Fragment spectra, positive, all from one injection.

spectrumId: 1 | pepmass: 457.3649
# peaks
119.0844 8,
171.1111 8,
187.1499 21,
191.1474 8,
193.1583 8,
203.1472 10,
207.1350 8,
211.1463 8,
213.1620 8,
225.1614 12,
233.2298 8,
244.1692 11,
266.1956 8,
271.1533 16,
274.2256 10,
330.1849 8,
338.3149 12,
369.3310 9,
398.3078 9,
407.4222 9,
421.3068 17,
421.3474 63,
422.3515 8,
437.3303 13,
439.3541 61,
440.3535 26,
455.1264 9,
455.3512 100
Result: Precursor loses H2O to 439.3541. Formula candidates: C30H49O3+ (34% of fragment height). Under C30H49O3+: assigned ions: 439.3541 C30H47O2+, 421.3474 C30H45O+, 213.1620 C16H21+, 193.1583 C13H21O+, 119.0844 C9H11+. Observed at 7.3 min.

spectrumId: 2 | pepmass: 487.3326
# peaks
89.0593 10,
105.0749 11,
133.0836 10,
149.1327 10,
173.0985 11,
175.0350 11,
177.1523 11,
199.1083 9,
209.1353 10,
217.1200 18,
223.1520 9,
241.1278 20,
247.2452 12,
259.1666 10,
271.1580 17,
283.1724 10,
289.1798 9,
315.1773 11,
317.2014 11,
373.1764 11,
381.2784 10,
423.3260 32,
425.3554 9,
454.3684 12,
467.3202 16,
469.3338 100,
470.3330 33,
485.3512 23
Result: Small ions: 149.1327 C11H17+, 89.0593 C4H9O2+. Observed at 7.0 min.

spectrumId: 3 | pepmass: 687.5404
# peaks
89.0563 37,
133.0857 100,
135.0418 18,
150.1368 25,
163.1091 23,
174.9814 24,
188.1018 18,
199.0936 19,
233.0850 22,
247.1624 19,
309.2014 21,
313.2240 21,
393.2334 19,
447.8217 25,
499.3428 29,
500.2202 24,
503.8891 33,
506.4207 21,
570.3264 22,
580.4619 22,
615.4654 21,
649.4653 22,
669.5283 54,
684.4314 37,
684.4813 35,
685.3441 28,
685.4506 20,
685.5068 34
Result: Precursor loses H2O to 669.5283. Observed at 7.0 min.

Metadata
Organism: Homo sapiens
Mass spectrometer: maXis
Study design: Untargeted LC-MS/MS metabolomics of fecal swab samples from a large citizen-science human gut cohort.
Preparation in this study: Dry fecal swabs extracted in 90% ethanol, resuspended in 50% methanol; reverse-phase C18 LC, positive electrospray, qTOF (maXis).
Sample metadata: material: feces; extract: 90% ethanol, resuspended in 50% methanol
Title: AmericanGut3K dataset
